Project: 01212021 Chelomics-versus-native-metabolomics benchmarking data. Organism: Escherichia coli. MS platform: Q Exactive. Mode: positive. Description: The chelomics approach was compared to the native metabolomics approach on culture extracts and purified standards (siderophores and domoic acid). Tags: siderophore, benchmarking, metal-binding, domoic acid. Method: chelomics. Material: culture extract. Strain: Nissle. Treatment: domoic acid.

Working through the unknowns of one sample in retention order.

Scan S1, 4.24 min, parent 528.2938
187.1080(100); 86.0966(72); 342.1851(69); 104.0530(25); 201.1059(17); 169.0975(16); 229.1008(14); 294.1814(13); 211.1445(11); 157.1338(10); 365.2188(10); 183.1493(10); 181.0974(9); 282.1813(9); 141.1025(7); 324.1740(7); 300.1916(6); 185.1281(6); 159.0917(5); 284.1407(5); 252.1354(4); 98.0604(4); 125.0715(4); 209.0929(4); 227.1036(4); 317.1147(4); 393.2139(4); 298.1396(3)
Fragments with one fitting formula: 169.0975 C8H13N2O2+, 159.0917 C10H11N2+, 157.1338 C8H17N2O+, 141.1025 C7H13N2O+, 86.0966 C5H12N+. Often a marker: 86.0966 (leucine or isoleucine immonium); isomers are possible. No formula scored well. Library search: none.

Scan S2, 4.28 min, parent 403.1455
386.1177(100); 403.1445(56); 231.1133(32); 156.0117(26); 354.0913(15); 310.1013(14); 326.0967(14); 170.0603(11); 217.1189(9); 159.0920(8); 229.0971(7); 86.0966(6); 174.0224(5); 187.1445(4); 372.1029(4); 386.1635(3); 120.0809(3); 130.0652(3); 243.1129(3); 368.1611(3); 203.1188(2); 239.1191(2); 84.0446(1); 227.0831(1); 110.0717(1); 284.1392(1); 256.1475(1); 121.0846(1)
Losses from the precursor: NH3 to 386.1177. Fragments with one fitting formula: 159.0920 C10H11N2+, 86.0966 C5H12N+. Formula candidates: C19H23N4O4S+ (95% of fragment height). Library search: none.

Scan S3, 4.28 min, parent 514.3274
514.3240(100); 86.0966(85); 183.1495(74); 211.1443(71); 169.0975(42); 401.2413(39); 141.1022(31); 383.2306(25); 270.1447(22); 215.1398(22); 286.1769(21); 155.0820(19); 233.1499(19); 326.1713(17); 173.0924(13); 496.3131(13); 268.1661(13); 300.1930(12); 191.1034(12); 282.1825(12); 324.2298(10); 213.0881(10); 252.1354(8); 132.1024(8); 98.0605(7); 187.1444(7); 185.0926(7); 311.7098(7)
Ion C24H44N5O7+, likely [M+H]+ of C24H43N5O7; structure open.

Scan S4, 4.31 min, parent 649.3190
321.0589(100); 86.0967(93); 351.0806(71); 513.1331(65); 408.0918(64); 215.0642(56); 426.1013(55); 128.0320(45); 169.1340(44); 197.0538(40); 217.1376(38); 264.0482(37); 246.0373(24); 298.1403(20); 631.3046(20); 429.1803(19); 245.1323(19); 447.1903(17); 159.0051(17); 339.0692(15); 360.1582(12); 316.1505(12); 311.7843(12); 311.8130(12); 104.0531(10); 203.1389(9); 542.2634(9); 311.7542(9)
Fragments with one fitting formula: 169.1340 C9H17N2O+, 86.0967 C5H12N+. Often a marker: 86.0967 (leucine or isoleucine immonium); isomers are possible. No formula scored well. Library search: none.

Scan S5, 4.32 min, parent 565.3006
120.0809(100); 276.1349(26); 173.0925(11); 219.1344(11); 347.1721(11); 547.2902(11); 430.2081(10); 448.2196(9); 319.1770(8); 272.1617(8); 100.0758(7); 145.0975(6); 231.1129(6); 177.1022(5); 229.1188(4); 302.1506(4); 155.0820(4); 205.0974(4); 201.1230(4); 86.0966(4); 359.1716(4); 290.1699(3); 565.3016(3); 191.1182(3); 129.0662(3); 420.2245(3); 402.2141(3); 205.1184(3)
Losses from the precursor: H2O to 547.2902. Tentative composition C26H41N6O8+.

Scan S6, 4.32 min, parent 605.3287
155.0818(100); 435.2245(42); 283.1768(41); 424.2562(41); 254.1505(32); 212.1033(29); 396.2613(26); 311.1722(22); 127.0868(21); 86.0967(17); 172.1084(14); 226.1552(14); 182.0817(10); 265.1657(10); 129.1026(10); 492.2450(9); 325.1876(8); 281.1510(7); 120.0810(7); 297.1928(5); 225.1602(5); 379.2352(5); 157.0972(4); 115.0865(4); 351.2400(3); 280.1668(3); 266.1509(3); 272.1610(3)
Ion C29H45N6O8+, likely [M+H]+ of C29H44N6O8; structure open.

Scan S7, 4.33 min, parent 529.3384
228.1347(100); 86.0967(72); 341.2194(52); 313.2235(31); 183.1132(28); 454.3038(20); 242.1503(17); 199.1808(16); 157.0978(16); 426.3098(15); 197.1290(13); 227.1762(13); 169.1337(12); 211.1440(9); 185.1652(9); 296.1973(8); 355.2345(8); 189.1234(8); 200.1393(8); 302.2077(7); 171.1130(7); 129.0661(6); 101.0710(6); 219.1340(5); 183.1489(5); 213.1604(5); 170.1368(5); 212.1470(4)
Fragments with one fitting formula: 171.1130 C8H15N2O2+, 169.1337 C9H17N2O+, 157.0978 C7H13N2O2+, 129.0661 C5H9N2O2+, 101.0710 C4H9N2O+, 86.0967 C5H12N+. Often a marker: 86.0967 (leucine or isoleucine immonium); isomers are possible. No formula scored well. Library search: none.

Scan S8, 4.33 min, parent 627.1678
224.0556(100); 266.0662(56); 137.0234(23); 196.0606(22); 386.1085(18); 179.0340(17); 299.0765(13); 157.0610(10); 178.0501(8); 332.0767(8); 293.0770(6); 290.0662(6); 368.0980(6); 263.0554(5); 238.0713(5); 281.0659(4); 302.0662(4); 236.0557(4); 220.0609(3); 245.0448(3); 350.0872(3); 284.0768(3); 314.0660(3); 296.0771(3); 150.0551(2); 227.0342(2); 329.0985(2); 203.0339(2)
Fragment formulas: 386.1085 C16H20NO10+, 266.0662 C12H12NO6+, 224.0556 C10H10NO5+, 196.0606 C9H10NO4+, 179.0340 C9H7O4+, 137.0234 C7H5O3+. [M+H]+ of C26H30N2O16; a weak lead is O=C(NC(COC(=O)C(CO)NC(=O)c1cc(C2OC(CO)C(O)C(O)C2O)cc(O)c1O)C(=O)O)c1cccc(O)c1O or something close to it.
Structure candidates for C26H30N2O16 [M+H]+, most likely first: O=C(NC(COC(=O)C(CO)NC(=O)c1cccc(O)c1O)C(=O)O)c1cc(C2OC(CO)C(O)C(O)C2O)cc(O)c1O, p=20%; O=C(NC(COC(=O)C(CO)NC(=O)c1cc(C2OC(CO)C(O)C(O)C2O)cc(O)c1O)C(=O)O)c1cccc(O)c1O, p=12%; other, p=68%

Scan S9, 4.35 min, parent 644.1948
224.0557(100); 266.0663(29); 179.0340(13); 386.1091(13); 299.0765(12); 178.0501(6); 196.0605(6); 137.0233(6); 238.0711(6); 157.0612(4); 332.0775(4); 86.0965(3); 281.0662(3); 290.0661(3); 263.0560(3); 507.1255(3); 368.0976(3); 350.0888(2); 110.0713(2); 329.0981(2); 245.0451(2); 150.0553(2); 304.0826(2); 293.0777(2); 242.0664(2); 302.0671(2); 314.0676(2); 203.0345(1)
[M+NH4]+ of C26H30N2O16; a weak lead is O=C(NC(COC(=O)C(CO)NC(=O)c1cc(C2OC(CO)C(O)C(O)C2O)cc(O)c1O)C(=O)O)c1cccc(O)c1O or something close to it.
Structure candidates for C26H30N2O16 [M+NH4]+, most likely first: O=C(NC(COC(=O)C(CO)NC(=O)c1cccc(O)c1O)C(=O)O)c1cc(C2OC(CO)C(O)C(O)C2O)cc(O)c1O, p=10%; O=C(NC(COC(=O)C(CO)NC(=O)c1cc(C2OC(CO)C(O)C(O)C2O)cc(O)c1O)C(=O)O)c1cccc(O)c1O, p=5%; other, p=85%

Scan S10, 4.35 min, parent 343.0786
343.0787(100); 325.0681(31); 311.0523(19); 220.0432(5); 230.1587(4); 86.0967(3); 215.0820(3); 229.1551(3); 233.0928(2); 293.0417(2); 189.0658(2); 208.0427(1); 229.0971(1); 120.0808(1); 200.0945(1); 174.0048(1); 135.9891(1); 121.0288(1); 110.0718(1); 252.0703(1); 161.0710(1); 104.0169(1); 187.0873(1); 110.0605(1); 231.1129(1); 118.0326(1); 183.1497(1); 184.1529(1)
Losses from the precursor: H2O to 325.0681, CH4O to 311.0523. Ion C14H19N2O4S2+, likely [M+H]+ of C14H18N2O4S2; structure open.

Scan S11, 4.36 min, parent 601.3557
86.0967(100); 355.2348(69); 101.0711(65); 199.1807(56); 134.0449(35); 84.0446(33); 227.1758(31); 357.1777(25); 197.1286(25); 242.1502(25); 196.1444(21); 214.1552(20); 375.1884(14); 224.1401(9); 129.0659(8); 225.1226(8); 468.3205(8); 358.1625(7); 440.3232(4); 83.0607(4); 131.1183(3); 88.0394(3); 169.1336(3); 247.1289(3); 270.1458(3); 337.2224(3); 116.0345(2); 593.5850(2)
[M+H]+ of C27H48N6O9; a weak lead is CCC(C)C(NC(=O)C(CC(=O)O)NC(=O)C(CCC(N)=O)NC(=O)C(CC(C)C)NC(=O)C(N)CC(C)C)C(=O)O or something close to it.

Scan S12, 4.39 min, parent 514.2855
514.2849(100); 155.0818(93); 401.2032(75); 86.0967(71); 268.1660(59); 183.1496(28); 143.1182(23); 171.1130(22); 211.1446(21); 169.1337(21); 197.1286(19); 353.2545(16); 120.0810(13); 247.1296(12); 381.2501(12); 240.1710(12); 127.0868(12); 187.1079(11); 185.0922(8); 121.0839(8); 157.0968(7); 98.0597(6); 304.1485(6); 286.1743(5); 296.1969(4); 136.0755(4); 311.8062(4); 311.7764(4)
Fragments with one fitting formula: 171.1130 C8H15N2O2+, 169.1337 C9H17N2O+, 155.0818 C7H11N2O2+, 143.1182 C7H15N2O+, 127.0868 C6H11N2O+, 120.0810 C8H10N+, 86.0967 C5H12N+. Often a marker: 86.0967 (leucine or isoleucine immonium); isomers are possible. No formula scored well. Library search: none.

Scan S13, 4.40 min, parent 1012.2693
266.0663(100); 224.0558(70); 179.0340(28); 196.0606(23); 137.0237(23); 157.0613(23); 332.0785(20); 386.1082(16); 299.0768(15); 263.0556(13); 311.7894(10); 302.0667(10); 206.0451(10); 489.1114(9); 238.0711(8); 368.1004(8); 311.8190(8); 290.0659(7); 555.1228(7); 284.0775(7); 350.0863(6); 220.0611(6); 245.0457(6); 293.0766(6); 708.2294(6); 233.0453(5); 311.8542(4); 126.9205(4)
[M+H]+ of C42H49N3O26; a weak lead is O=C(NC(COC(=O)C(COC(=O)C(CO)NC(=O)c1cc(C2OC(CO)C(O)C(O)C2O)cc(O)c1O)NC(=O)c1cc(C2OC(CO)C(O)C(O)C2O)cc(O)c1O)C(=O)O)c1cccc(O)c1O or something close to it.
Structure candidates for C42H49N3O26 [M+H]+, most likely first: O=C(NC(COC(=O)C(COC(=O)C(CO)NC(=O)c1cccc(O)c1O)NC(=O)c1cc(C2OC(CO)C(O)C(O)C2O)cc(O)c1O)C(=O)O)c1cc(C2OC(CO)C(O)C(O)C2O)cc(O)c1O, p=30%; O=C(NC(COC(=O)C(COC(=O)C(CO)NC(=O)c1cc(C2OC(CO)C(O)C(O)C2O)cc(O)c1O)NC(=O)c1cc(C2OC(CO)C(O)C(O)C2O)cc(O)c1O)C(=O)O)c1cccc(O)c1O, p=14%; other, p=56%

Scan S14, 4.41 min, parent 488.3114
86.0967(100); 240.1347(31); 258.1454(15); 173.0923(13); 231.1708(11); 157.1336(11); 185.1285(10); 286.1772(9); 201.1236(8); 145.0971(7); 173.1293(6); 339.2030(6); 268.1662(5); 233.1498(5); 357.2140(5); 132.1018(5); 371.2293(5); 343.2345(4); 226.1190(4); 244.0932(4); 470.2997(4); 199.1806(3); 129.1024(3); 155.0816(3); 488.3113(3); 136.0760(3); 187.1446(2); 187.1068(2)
Fragments with one fitting formula: 173.0923 C7H13N2O3+, 157.1336 C8H17N2O+, 145.0971 C6H13N2O2+, 132.1018 C6H14NO2+, 86.0967 C5H12N+. Often a marker: 86.0967 (leucine or isoleucine immonium); isomers are possible. Formula candidates: C27H42N3O5+ (93% of fragment height). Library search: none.

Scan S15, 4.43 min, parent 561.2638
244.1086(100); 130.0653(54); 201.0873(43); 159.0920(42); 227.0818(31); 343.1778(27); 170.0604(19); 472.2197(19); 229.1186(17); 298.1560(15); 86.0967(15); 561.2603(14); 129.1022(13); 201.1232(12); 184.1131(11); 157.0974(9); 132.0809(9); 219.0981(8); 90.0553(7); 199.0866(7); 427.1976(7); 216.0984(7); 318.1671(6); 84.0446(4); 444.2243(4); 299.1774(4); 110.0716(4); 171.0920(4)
Fragments with one fitting formula: 159.0920 C10H11N2+, 157.0974 C7H13N2O2+, 132.0809 C9H10N+, 130.0653 C9H8N+, 129.1022 C6H13N2O+, 90.0553 C3H8NO2+, 86.0967 C5H12N+. Often a marker: 159.0920 (tryptophan immonium), 130.0653 (indole methylene); isomers are possible. No formula scored well. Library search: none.

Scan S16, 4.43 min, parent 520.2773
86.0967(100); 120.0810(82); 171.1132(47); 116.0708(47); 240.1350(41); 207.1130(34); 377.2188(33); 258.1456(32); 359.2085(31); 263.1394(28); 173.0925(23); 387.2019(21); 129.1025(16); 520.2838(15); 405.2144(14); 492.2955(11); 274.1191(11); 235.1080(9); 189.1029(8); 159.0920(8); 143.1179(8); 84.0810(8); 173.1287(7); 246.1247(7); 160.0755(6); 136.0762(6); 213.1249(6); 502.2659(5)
Fragments with one fitting formula: 173.0925 C7H13N2O3+, 171.1132 C8H15N2O2+, 159.0920 C10H11N2+, 143.1179 C7H15N2O+, 129.1025 C6H13N2O+, 120.0810 C8H10N+, 116.0708 C5H10NO2+, 86.0967 C5H12N+. Often a marker: 120.0810 (phenylalanine immonium), 86.0967 (leucine or isoleucine immonium); isomers are possible. Formula candidates: C25H38N5O7+ (97% of fragment height). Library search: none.

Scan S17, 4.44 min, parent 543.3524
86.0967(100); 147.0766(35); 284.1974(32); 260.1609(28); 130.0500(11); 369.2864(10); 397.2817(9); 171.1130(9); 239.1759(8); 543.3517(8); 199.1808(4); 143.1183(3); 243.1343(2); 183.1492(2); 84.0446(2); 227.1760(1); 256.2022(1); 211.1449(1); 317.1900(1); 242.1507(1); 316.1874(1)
Ion C25H47N6O7+, likely [M+H]+ of C25H46N6O7; structure open.

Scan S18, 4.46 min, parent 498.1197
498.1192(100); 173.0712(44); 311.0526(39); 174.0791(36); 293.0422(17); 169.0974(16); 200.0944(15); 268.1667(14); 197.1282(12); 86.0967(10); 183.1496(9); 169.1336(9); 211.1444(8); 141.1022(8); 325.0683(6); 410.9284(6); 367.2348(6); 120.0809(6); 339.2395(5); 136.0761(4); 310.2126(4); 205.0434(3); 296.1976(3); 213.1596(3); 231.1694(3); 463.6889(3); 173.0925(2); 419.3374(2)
Fragments with one fitting formula: 173.0925 C7H13N2O3+, 169.1336 C9H17N2O+, 169.0974 C8H13N2O2+, 141.1022 C7H13N2O+, 136.0761 C8H10NO+, 120.0809 C8H10N+, 86.0967 C5H12N+. Often a marker: 86.0967 (leucine or isoleucine immonium); isomers are possible. Formula candidates: C20H24N3O10S+ (87% of fragment height). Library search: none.

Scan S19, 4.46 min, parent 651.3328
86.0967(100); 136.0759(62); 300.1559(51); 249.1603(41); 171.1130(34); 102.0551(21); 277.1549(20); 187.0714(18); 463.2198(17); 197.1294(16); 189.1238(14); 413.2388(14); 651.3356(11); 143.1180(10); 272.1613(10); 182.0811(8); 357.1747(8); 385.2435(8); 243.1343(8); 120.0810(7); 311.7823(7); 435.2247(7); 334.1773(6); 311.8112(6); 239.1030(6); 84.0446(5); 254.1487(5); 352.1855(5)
Fragments with one fitting formula: 171.1130 C8H15N2O2+, 143.1180 C7H15N2O+, 136.0759 C8H10NO+, 120.0810 C8H10N+, 102.0551 C4H8NO2+, 86.0967 C5H12N+, 84.0446 C4H6NO+. Often a marker: 136.0759 (tyrosine immonium), 86.0967 (leucine or isoleucine immonium); isomers are possible. Formula candidates: C29H51N2O14+ (97% of fragment height). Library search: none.
